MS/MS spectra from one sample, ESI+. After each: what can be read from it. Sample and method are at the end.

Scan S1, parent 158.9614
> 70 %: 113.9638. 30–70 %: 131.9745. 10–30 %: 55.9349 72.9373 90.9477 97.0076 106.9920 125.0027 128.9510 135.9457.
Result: Reads as inorganic or metal-containing ion. (p = 0.80). Elutes at 1.2 min.

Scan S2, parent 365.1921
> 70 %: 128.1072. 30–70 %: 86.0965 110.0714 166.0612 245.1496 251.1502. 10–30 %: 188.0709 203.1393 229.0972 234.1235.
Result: Ion C15H29N2O8+, likely [M+H]+ of C15H28N2O8; structure open. This scan alone may not settle the call. (p = 0.89). Elutes at 1.1 min.
Annotated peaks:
  245.1496 C11H21N2O4+
  203.1393 C9H19N2O3+
  188.0709 C11H10NO2+
  128.1072 C7H14NO+
  86.0965 C5H12N+

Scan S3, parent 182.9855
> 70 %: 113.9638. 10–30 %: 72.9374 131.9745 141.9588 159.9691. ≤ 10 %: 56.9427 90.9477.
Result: Reads as inorganic or metal-containing ion. (p = 0.80). Elutes at 1.6 min.

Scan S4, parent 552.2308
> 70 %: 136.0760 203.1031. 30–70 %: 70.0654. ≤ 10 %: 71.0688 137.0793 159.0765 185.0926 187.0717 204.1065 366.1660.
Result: [M+H]+ of C24H33N5O10; a weak lead is CC(NC(=O)C(N)CC(=O)O)C(=O)NC(Cc1ccc(O)cc1)C(=O)N1CCCC1C(=O)NC(CO)C(=O)O or something close to it. Likely class: Polypeptides. (p = 0.52). Elutes at 1.0 min.
Ranked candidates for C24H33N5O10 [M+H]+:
  CC(NC(=O)C(N)CC(=O)O)C(=O)NC(Cc1ccc(O)cc1)C(=O)N1CCCC1C(=O)NC(CO)C(=O)O: 24%
  NCC(=O)NC(CCC(=O)O)C(=O)NC(Cc1ccc(O)cc1)C(=O)N1CCCC1C(=O)NC(CO)C(=O)O (in silico): 3%
  none of these: 73%
Annotated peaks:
  203.1031 C8H15N2O4+
  159.0765 C6H11N2O3+
  136.0760 C8H10NO+
  70.0654 C4H8N+

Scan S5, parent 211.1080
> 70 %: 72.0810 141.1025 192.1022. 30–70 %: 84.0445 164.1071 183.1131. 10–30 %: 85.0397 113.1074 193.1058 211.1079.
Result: Tentative composition C10H15N2O3+. (p = 0.59). Elutes at 0.9 min.
Annotated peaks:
  211.1079 C10H15N2O3+ precursor
  183.1131 C9H15N2O2+
  141.1025 C7H13N2O+
  113.1074 C6H13N2+
  85.0397 C3H5N2O+
  84.0445 C4H6NO+
  72.0810 C4H10N+

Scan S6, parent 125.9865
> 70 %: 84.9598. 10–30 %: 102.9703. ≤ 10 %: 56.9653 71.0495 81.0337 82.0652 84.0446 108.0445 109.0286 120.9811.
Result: Reads as calcium adduct ion (CaC3H4NO2+). (p = 0.65). Elutes at 1.1 min.

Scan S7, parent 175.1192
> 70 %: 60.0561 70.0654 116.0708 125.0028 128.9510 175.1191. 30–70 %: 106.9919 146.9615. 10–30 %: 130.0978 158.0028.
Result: [M+H]+ of C6H14N4O2; a weak lead is Arginine, NC(N)=NCCCC(N)C(=O)O or something close to it. Elutes at 1.2 min.

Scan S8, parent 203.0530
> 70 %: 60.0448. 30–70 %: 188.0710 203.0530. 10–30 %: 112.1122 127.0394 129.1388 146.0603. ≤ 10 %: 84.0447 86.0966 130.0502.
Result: Tentative composition C6H12NaO6+. The call may need more than this one scan. Much of the strong signal is not assigned to this ion. Elutes at 1.6 min.

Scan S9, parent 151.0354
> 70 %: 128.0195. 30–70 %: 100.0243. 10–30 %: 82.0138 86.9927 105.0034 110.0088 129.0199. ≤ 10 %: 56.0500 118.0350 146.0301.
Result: Reads as magnesium adduct ion (MgC5H7N2O2+). (p = 0.79). Elutes at 1.6 min.

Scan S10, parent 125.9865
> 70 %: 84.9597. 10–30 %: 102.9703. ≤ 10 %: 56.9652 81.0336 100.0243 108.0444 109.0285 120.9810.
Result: Reads as calcium adduct ion (CaC3H4NO2+). (p = 0.65). Elutes at 1.5 min.

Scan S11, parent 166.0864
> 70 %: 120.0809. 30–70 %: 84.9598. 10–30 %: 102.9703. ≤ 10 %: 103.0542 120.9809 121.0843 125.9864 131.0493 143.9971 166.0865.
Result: [M+H]+ of C9H11NO2; best candidate, uncertain: Phenylalanine, NC(Cc1ccccc1)C(=O)O. (p = 0.50). Elutes at 1.8 min.
Ranked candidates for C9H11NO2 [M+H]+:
  Phenylalanine, NC(Cc1ccccc1)C(=O)O: 50%
  none of these: 50%
Annotated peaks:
  166.0865 C9H12NO2+ precursor
  120.0809 C8H10N+

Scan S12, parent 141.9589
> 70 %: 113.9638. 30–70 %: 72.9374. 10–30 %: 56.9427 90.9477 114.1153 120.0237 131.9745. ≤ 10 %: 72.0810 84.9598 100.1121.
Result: Reads as inorganic or metal-containing ion. (p = 0.80). Elutes at 1.3 min.

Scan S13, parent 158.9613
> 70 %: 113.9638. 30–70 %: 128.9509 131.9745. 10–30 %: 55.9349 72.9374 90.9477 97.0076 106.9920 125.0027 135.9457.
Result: Reads as inorganic or metal-containing ion. (p = 0.80). Elutes at 1.5 min.

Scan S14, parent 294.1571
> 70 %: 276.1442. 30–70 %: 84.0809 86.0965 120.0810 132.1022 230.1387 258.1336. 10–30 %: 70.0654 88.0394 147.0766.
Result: By mass alone: 147.0766 C5H11N2O3+, 132.1022 C6H14NO2+, 120.0810 C8H10N+, 88.0394 C3H6NO2+, 86.0965 C5H12N+, 84.0809 C5H10N+, 70.0654 C4H8N+. Possible markers: 120.0810 (phenylalanine immonium), 86.0965 (leucine or isoleucine immonium), 84.0809 (lysine or pipecolate immonium). Elutes at 0.5 min.

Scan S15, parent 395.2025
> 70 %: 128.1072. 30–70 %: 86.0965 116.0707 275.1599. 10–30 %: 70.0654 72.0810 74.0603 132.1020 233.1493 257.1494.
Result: Tentative composition C16H31N2O9+. (p = 0.64). Elutes at 1.4 min.
Annotated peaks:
  275.1599 C12H23N2O5+
  257.1494 C12H21N2O4+
  233.1493 C10H21N2O4+
  132.1020 C6H14NO2+
  128.1072 C7H14NO+
  116.0707 C5H10NO2+
  86.0965 C5H12N+
  74.0603 C3H8NO+
  72.0810 C4H10N+
  70.0654 C4H8N+

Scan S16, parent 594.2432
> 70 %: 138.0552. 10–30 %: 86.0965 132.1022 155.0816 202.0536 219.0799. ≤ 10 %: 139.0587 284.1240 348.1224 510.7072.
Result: Tentative composition C23H40N5O11S+. (p = 0.50). Elutes at 1.7 min.
Annotated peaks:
  348.1224 C13H22N3O6S+
  284.1240 C12H18N3O5+
  202.0536 C8H12NO3S+
  155.0816 C7H11N2O2+
  138.0552 C7H8NO2+
  132.1022 C6H14NO2+
  86.0965 C5H12N+

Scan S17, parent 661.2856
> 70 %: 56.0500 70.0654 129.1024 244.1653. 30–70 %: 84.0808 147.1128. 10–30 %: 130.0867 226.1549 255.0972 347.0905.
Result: Tentative composition C27H45N6O11S+. (p = 0.88). Elutes at 1.0 min.
Annotated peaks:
  347.0905 C13H19N2O7S+
  255.0972 C11H15N2O5+
  244.1653 C11H22N3O3+
  226.1549 C11H20N3O2+
  147.1128 C6H15N2O2+
  130.0867 C6H12NO2+
  129.1024 C6H13N2O+
  84.0808 C5H10N+
  70.0654 C4H8N+
  56.0500 C3H6N+

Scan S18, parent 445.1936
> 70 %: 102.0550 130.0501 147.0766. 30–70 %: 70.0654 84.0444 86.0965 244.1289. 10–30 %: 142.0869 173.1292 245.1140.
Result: Tentative composition C18H29N4O9+. (p = 0.59). Elutes at 1.5 min.
Annotated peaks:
  245.1140 C10H17N2O5+
  244.1289 C10H18N3O4+
  173.1292 C8H17N2O2+
  147.0766 C5H11N2O3+
  142.0869 C7H12NO2+
  130.0501 C5H8NO3+
  102.0550 C4H8NO2+
  86.0965 C5H12N+
  84.0444 C4H6NO+
  70.0654 C4H8N+

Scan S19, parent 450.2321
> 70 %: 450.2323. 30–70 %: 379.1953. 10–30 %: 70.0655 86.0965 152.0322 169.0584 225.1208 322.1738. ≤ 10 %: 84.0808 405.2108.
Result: Tentative composition C19H33N5NaO6+. (p = 0.77). Elutes at 0.8 min.
Annotated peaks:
  450.2323 C19H33N5NaO6+ precursor
  405.2108 C18H30N4NaO5+
  379.1953 C16H28N4NaO5+
  322.1738 C14H25N3NaO4+
  225.1208 C9H18N2NaO3+
  169.0584 C5H10N2NaO3+
  152.0322 C5H7NNaO3+
  86.0965 C5H12N+
  84.0808 C5H10N+
  70.0655 C4H8N+

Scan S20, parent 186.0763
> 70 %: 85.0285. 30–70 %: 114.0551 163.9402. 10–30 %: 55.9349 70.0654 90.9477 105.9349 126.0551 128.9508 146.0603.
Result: Tentative composition C8H12NO4+. Another ion of the same compound would help confirm this. (p = 0.86). Elutes at 1.7 min.
Annotated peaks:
  126.0551 C6H8NO2+
  114.0551 C5H8NO2+
  85.0285 C4H5O2+
  70.0654 C4H8N+

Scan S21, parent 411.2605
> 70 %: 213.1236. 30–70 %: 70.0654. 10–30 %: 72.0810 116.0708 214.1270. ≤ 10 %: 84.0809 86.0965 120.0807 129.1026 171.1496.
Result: [M+H]+ of C20H34N4O5; probably CC(C)C(N)C(=O)NC(C(=O)N1CCCC1C(=O)N1CCCC1C(=O)O)C(C)C or a near isomer. Likely class: Polypeptides. (p = 0.75). Elutes at 1.5 min.
Ranked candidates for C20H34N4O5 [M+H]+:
  CC(C)C(N)C(=O)NC(C(=O)N1CCCC1C(=O)N1CCCC1C(=O)O)C(C)C: 75%
  none of these: 25%
Annotated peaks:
  213.1236 C10H17N2O3+
  129.1026 C6H13N2O+
  116.0708 C5H10NO2+
  86.0965 C5H12N+
  84.0809 C5H10N+
  72.0810 C4H10N+
  70.0654 C4H8N+

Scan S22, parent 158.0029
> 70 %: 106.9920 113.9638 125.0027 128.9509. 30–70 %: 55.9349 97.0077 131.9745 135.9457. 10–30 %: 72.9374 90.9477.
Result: Reads as inorganic or metal-containing ion. This scan alone may not settle the call. (p = 0.78). Elutes at 1.5 min.

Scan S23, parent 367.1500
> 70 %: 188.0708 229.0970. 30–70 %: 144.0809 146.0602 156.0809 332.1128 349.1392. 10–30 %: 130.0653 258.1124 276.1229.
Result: [M+H]+ of C17H22N2O7; probably 1-beta-D-Glucopyranosyl-L-tryptophan, NC(Cc1cn(C2OC(CO)C(O)C(O)C2O)c2ccccc12)C(=O)O or a near isomer. (p = 0.84). Elutes at 0.9 min.
Ranked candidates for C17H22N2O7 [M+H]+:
  Tryptophan 2-C-mannoside, NC(Cc1c(C2OC(CO)C(O)C(O)C2O)[nH]c2ccccc12)C(=O)O: 30%
  1-beta-D-Glucopyranosyl-L-tryptophan, NC(Cc1cn(C2OC(CO)C(O)C(O)C2O)c2ccccc12)C(=O)O: 22%
  O=C(O)C1Cc2c([nH]c3ccccc23)C(C(O)C(O)C(O)C(O)CO)N1: 3%
  none of these: 45%
Annotated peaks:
  349.1392 C17H21N2O6+
  332.1128 C17H18NO6+
  276.1229 C15H18NO4+
  258.1124 C15H16NO3+
  229.0970 C13H13N2O2+
  188.0708 C11H10NO2+
  156.0809 C11H10N+
  146.0602 C9H8NO+
  144.0809 C10H10N+
  130.0653 C9H8N+

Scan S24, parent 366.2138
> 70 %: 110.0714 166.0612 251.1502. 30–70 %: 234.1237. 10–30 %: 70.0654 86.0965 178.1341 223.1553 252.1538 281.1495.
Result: [M+H]+ of C17H27N5O4; a weak lead is CC(C)CC(N)C(=O)NC(Cc1cnc[nH]1)C(=O)N1CCCC1C(=O)O or something close to it. (p = 0.52). Elutes at 0.7 min.
Ranked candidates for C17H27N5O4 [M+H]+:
  CC(C)CC(N)C(=O)NC(Cc1cnc[nH]1)C(=O)N1CCCC1C(=O)O: 39%
  CCC(C)C(N)C(=O)NC(Cc1cnc[nH]1)C(=O)N1CCCC1C(=O)O: 17%
  none of these: 44%
Annotated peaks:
  281.1495 C14H21N2O4+
  251.1502 C12H19N4O2+
  234.1237 C12H16N3O2+
  223.1553 C11H19N4O+
  178.1341 C10H16N3+
  166.0612 C7H8N3O2+
  110.0714 C5H8N3+
  86.0965 C5H12N+
  70.0654 C4H8N+

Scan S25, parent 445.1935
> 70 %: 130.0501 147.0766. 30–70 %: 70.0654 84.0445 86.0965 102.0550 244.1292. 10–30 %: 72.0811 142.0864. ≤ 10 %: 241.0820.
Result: Tentative composition C18H29N4O9+. (p = 0.59). Elutes at 1.8 min.
Annotated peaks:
  244.1292 C10H18N3O4+
  241.0820 C10H13N2O5+
  147.0766 C5H11N2O3+
  142.0864 C7H12NO2+
  130.0501 C5H8NO3+
  102.0550 C4H8NO2+
  86.0965 C5H12N+
  84.0445 C4H6NO+
  72.0811 C4H10N+
  70.0654 C4H8N+

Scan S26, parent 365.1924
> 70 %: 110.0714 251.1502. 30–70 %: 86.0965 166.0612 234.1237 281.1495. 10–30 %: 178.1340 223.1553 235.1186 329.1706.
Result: Ranked ion formulas (unconfirmed): C16H25N6O4+ (93% of fragment height). Mass differences fit 2 H2O to 329.1706. By mass alone: 110.0714 C5H8N3+, 86.0965 C5H12N+. Possible markers: 110.0714 (histidine immonium), 86.0965 (leucine or isoleucine immonium). Elutes at 0.6 min.

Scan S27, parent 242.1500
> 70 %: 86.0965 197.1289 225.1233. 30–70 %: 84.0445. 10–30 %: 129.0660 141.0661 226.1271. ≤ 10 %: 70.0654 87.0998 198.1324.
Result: [M+H]+ of C11H19N3O3; a weak lead is CC(C)CC1NC(=O)C(CCC(N)=O)NC1=O or something close to it. (p = 0.63). Elutes at 1.2 min.
Ranked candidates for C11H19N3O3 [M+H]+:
  CC(C)CC1NC(=O)C(CCC(N)=O)NC1=O: 63%
  3-(5-butan-2-yl-3,6-dioxopiperazin-2-yl)propanamide, CCC(C)C1NC(=O)C(CCC(N)=O)NC1=O (in silico): 3%
  none of these: 34%
Annotated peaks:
  225.1233 C11H17N2O3+
  197.1289 C10H17N2O2+
  141.0661 C6H9N2O2+
  129.0660 C5H9N2O2+
  86.0965 C5H12N+
  84.0445 C4H6NO+

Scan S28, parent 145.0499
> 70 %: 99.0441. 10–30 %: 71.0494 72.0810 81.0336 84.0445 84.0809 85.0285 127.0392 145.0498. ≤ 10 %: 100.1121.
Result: Mass differences fit H2O to 127.0392, CH2O2 to 99.0441, C2H4O2 to 85.0285, C2H2O3 to 71.0494. By mass alone: 127.0392 C6H7O3+, 99.0441 C5H7O2+, 85.0285 C4H5O2+, 84.0445 C4H6NO+, 81.0336 C5H5O+, 71.0494 C4H7O+. Elutes at 0.5 min.

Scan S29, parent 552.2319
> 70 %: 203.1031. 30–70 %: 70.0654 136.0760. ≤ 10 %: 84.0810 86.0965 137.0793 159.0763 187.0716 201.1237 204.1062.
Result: [M+H]+ of C24H33N5O10; a weak lead is CC(NC(=O)C(N)CC(=O)O)C(=O)NC(Cc1ccc(O)cc1)C(=O)N1CCCC1C(=O)NC(CO)C(=O)O or something close to it. (p = 0.52). Elutes at 1.2 min.
Ranked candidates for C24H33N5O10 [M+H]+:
  CC(NC(=O)C(N)CC(=O)O)C(=O)NC(Cc1ccc(O)cc1)C(=O)N1CCCC1C(=O)NC(CO)C(=O)O: 24%
  NCC(=O)NC(CCC(=O)O)C(=O)NC(Cc1ccc(O)cc1)C(=O)N1CCCC1C(=O)NC(CO)C(=O)O (in silico): 3%
  none of these: 73%
Annotated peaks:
  203.1031 C8H15N2O4+
  201.1237 C9H17N2O3+
  159.0763 C6H11N2O3+
  136.0760 C8H10NO+
  86.0965 C5H12N+
  70.0654 C4H8N+

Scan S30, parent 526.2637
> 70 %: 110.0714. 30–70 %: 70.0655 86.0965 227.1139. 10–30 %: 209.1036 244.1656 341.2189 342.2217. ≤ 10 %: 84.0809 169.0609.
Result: Ion C22H36N7O8+, likely [M+H]+ of C22H35N7O8; structure open. (p = 0.88). Elutes at 0.8 min.
Ranked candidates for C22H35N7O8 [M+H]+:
  CCC(C)C(NC(=O)CNC(=O)C(N)CCC(=O)O)C(=O)NC(Cc1cnc[nH]1)C(=O)NC(C)C(=O)O (in silico): 10%
  CC(C)CC(NC(=O)CNC(=O)C(N)CCC(=O)O)C(=O)NC(Cc1cnc[nH]1)C(=O)NC(C)C(=O)O: 5%
  none of these: 85%
Annotated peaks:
  341.2189 C16H29N4O4+
  244.1656 C11H22N3O3+
  227.1139 C9H15N4O3+
  209.1036 C9H13N4O2+
  169.0609 C7H9N2O3+
  110.0714 C5H8N3+
  86.0965 C5H12N+
  84.0809 C5H10N+
  70.0655 C4H8N+

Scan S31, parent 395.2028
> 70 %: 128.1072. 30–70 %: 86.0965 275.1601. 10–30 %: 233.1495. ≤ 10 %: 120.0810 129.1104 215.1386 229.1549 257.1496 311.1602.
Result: Tentative composition C16H31N2O9+. (p = 0.64). Elutes at 1.2 min.
Annotated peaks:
  311.1602 C15H23N2O5+
  275.1601 C12H23N2O5+
  257.1496 C12H21N2O4+
  233.1495 C10H21N2O4+
  229.1549 C11H21N2O3+
  215.1386 C10H19N2O3+
  128.1072 C7H14NO+
  120.0810 C8H10N+
  86.0965 C5H12N+

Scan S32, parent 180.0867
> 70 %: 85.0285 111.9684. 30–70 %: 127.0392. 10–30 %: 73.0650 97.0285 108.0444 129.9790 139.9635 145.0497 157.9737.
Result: Ion C6H14NO5+, likely [M+NH4]+ of C6H10O5; structure open. Elutes at 1.6 min.

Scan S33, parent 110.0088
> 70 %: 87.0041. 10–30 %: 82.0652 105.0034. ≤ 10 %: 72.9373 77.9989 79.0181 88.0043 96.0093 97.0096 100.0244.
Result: Reads as magnesium adduct ion (MgC3H4NO2+). (p = 0.94). Elutes at 1.5 min.

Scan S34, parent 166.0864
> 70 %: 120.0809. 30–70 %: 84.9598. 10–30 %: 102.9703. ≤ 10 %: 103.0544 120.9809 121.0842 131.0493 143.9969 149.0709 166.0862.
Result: [M+H]+ of C9H11NO2; best candidate, uncertain: Phenylalanine, NC(Cc1ccccc1)C(=O)O. (p = 0.50). Elutes at 1.4 min.
Ranked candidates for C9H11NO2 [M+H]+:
  Phenylalanine, NC(Cc1ccccc1)C(=O)O: 50%
  none of these: 50%
Annotated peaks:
  166.0862 C9H12NO2+ precursor
  120.0809 C8H10N+

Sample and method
Sample origin: Lactobacillus gasseri
MS platform: Q Exactive
Preparation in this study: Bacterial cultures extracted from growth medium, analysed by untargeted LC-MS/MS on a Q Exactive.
This injection: material: bacterial culture; time: 0 h; strain: G000014425 | Lactobacillus gasseri ATCC 33323 = JCM 1131; treatment: no bile acids (control)
Study: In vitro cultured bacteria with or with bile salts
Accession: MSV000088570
